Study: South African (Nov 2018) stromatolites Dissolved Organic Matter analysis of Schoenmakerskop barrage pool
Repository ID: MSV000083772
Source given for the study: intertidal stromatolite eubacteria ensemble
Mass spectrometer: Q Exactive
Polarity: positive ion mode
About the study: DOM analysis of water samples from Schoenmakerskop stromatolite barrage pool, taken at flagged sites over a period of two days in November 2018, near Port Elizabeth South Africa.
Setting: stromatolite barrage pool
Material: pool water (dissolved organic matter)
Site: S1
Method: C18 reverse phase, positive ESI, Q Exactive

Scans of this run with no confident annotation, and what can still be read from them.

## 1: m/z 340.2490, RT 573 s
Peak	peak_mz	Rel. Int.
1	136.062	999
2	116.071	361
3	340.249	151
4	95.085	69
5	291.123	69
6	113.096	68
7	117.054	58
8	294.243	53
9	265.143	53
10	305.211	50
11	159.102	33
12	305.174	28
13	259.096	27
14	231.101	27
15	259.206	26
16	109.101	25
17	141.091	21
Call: Tentative composition C19H34NO4+. A better scan would help confirm this.

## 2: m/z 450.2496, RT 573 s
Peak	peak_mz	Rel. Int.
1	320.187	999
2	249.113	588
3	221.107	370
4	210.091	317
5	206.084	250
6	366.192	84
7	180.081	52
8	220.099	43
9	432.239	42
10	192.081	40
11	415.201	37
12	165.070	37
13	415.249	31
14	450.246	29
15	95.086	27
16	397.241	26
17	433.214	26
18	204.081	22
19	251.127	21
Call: Ion C25H32N5O3+, likely [M+H]+ of C25H31N5O3; structure open. (p = 0.71).
Candidates for C25H31N5O3 [M+H]+, with the chance of each: CCCCC(=O)N(Cc1ccc(-c2ccccc2-c2nnnn2C)cc1)C(C(=O)O)C(C)C, p=0.30; CCCCC(=O)N(Cc1ccc(-c2ccccc2-c2nnn(C)n2)cc1)C(C(=O)O)C(C)C, p=0.10; none of these, p=0.60
Peaks: m/z 450.246 C25H32N5O3+ (precursor); m/z 432.239 C25H30N5O2+ (H2O lost); m/z 366.192 C20H24N5O2+ (C5H8O lost); m/z 320.187 C19H22N5+; m/z 249.113 C15H13N4+; m/z 221.107 C15H13N2+; m/z 210.091 C14H12NO+; m/z 206.084 C14H10N2+•; m/z 180.081 C13H10N+

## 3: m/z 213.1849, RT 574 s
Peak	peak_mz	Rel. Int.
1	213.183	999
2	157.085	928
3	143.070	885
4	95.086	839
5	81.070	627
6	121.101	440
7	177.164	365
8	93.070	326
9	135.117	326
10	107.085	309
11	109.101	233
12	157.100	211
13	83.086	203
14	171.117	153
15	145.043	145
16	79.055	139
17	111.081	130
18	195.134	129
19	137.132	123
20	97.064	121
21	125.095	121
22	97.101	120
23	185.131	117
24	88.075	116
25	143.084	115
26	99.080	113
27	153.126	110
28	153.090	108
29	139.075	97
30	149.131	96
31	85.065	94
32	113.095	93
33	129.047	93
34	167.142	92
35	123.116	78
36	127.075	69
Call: Mass differences fit 2 H2O to 177.164. Low-mass fragments fit 137.132 C10H17+, 123.116 C9H15+, 111.081 C7H11O+, 109.101 C8H13+, 99.080 C6H11O+, 97.101 C7H13+, 95.086 C7H11+, 85.065 C5H9O+, 83.086 C6H11+, 81.070 C6H9+.

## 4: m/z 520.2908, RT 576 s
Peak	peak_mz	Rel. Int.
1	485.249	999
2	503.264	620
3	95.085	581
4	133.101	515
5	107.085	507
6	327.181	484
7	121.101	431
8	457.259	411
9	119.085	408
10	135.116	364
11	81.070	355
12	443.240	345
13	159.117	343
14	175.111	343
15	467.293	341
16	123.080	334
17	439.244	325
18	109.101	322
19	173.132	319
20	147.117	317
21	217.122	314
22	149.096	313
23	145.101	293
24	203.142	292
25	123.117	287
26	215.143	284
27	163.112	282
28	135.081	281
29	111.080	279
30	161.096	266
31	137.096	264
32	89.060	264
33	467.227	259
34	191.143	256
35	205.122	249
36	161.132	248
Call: Ion C28H42NO8+, likely [M+NH4]+ of C28H38O8; structure open. (p = 0.78).
Peaks: m/z 503.264 C28H39O8+ (NH3 lost); m/z 457.259 C27H37O6+ (CH5NO2 lost); m/z 327.181 C17H27O6+; m/z 217.122 C14H17O2+; m/z 215.143 C15H19O+; m/z 205.122 C13H17O2+; m/z 203.142 C14H19O+; m/z 191.143 C13H19O+; m/z 175.111 C12H15O+; m/z 173.132 C13H17+; m/z 163.112 C11H15O+; m/z 161.132 C12H17+; m/z 161.096 C11H13O+; m/z 159.117 C12H15+; m/z 149.096 C10H13O+; m/z 147.117 C11H15+; m/z 145.101 C11H13+; m/z 137.096 C9H13O+; m/z 135.116 C10H15+; m/z 135.081 C9H11O+; m/z 133.101 C10H13+; m/z 123.117 C9H15+; m/z 123.080 C8H11O+; m/z 121.101 C9H13+; m/z 119.085 C9H11+; m/z 111.080 C7H11O+; m/z 109.101 C8H13+; m/z 107.085 C8H11+; m/z 95.085 C7H11+; m/z 81.070 C6H9+

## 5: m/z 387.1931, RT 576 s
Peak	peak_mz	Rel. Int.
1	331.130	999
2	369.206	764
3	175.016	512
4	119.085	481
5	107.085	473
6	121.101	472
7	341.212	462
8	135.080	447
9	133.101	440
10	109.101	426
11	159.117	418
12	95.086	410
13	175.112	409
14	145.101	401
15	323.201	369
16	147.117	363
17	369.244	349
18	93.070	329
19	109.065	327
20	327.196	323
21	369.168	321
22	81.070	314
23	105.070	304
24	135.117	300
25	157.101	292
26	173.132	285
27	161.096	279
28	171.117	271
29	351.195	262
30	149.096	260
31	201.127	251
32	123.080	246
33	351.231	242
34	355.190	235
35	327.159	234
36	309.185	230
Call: Tentative composition C21H27N2O5+. A better scan would help confirm this. (p = 0.73).
Peaks: m/z 327.159 C20H23O4+ (CH4N2O lost); m/z 201.127 C14H17O+; m/z 175.112 C12H15O+; m/z 173.132 C13H17+; m/z 171.117 C13H15+; m/z 161.096 C11H13O+; m/z 159.117 C12H15+; m/z 157.101 C12H13+; m/z 149.096 C10H13O+; m/z 147.117 C11H15+; m/z 145.101 C11H13+; m/z 135.117 C10H15+; m/z 135.080 C9H11O+; m/z 133.101 C10H13+; m/z 123.080 C8H11O+; m/z 121.101 C9H13+; m/z 119.085 C9H11+; m/z 109.101 C8H13+; m/z 109.065 C7H9O+; m/z 107.085 C8H11+; m/z 105.070 C8H9+; m/z 95.086 C7H11+; m/z 93.070 C7H9+; m/z 81.070 C6H9+

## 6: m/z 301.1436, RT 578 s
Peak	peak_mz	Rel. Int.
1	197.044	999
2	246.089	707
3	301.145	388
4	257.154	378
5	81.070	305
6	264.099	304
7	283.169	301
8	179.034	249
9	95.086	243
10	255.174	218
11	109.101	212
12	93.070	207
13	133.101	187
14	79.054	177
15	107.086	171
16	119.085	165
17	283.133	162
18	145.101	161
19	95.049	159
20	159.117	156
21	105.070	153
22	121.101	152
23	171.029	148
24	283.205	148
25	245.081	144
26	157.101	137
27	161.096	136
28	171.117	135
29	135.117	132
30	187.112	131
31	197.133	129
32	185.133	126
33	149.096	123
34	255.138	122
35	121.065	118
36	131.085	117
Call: Tentative composition C18H21O4+. A better scan would help confirm this. (p = 0.89).
Peaks: m/z 301.145 C18H21O4+ (precursor); m/z 283.133 C18H19O3+ (H2O lost); m/z 257.154 C17H21O2+ (CO2 lost); m/z 255.138 C17H19O2+ (CH2O2 lost); m/z 246.089 C14H14O4+•; m/z 245.081 C14H13O4+ (C4H8 lost); m/z 197.133 C15H17+; m/z 187.112 C13H15O+; m/z 185.133 C14H17+; m/z 179.034 C9H7O4+; m/z 171.117 C13H15+; m/z 161.096 C11H13O+; m/z 159.117 C12H15+; m/z 157.101 C12H13+; m/z 149.096 C10H13O+; m/z 145.101 C11H13+; m/z 135.117 C10H15+; m/z 133.101 C10H13+; m/z 131.085 C10H11+; m/z 121.101 C9H13+; m/z 121.065 C8H9O+; m/z 119.085 C9H11+; m/z 109.101 C8H13+; m/z 107.086 C8H11+; m/z 105.070 C8H9+; m/z 95.086 C7H11+; m/z 95.049 C6H7O+; m/z 93.070 C7H9+; m/z 81.070 C6H9+; m/z 79.054 C6H7+

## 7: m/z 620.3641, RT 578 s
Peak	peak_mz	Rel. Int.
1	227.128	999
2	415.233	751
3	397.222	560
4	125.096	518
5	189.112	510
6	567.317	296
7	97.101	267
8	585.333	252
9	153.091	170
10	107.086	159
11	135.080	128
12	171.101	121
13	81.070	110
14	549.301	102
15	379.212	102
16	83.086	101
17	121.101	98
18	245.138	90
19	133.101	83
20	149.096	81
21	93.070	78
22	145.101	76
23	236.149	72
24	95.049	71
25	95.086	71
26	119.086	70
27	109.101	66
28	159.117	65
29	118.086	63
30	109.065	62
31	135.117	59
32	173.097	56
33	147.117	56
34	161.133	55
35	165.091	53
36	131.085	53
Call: Tentative composition C30H54NO12+.
Peaks: m/z 567.317 C30H47O10+ (2 H2O + NH3 lost); m/z 415.233 C21H35O8+; m/z 397.222 C21H33O7+; m/z 245.138 C12H21O5+; m/z 236.149 C10H22NO5+; m/z 227.128 C12H19O4+; m/z 189.112 C9H17O4+; m/z 173.097 C12H13O+; m/z 171.101 C9H15O3+; m/z 165.091 C10H13O2+; m/z 161.133 C12H17+; m/z 159.117 C12H15+; m/z 153.091 C9H13O2+; m/z 149.096 C10H13O+; m/z 147.117 C11H15+; m/z 145.101 C11H13+; m/z 135.117 C10H15+; m/z 135.080 C9H11O+; m/z 133.101 C10H13+; m/z 131.085 C10H11+; m/z 125.096 C8H13O+; m/z 121.101 C9H13+; m/z 119.086 C9H11+; m/z 109.101 C8H13+; m/z 109.065 C7H9O+; m/z 107.086 C8H11+; m/z 97.101 C7H13+; m/z 95.086 C7H11+; m/z 95.049 C6H7O+; m/z 93.070 C7H9+; m/z 83.086 C6H11+; m/z 81.070 C6H9+

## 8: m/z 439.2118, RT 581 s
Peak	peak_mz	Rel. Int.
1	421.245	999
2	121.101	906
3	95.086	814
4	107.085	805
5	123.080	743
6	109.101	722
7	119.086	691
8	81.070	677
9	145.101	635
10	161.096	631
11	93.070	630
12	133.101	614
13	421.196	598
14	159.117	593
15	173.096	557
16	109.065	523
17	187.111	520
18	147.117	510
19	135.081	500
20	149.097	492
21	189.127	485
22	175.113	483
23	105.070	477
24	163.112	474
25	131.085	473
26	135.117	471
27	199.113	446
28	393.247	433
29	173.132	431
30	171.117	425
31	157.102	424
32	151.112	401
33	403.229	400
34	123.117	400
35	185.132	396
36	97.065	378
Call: The ion is C26H31O6+. (p = 0.93).
Peaks: m/z 199.113 C14H15O+; m/z 189.127 C13H17O+; m/z 187.111 C13H15O+; m/z 185.132 C14H17+; m/z 175.113 C12H15O+; m/z 173.132 C13H17+; m/z 173.096 C12H13O+; m/z 171.117 C13H15+; m/z 163.112 C11H15O+; m/z 161.096 C11H13O+; m/z 159.117 C12H15+; m/z 157.102 C12H13+; m/z 151.112 C10H15O+; m/z 149.097 C10H13O+; m/z 147.117 C11H15+; m/z 145.101 C11H13+; m/z 135.117 C10H15+; m/z 135.081 C9H11O+; m/z 133.101 C10H13+; m/z 131.085 C10H11+; m/z 123.117 C9H15+; m/z 123.080 C8H11O+; m/z 121.101 C9H13+; m/z 119.086 C9H11+; m/z 109.101 C8H13+; m/z 109.065 C7H9O+; m/z 107.085 C8H11+; m/z 105.070 C8H9+; m/z 97.065 C6H9O+; m/z 95.086 C7H11+; m/z 93.070 C7H9+; m/z 81.070 C6H9+
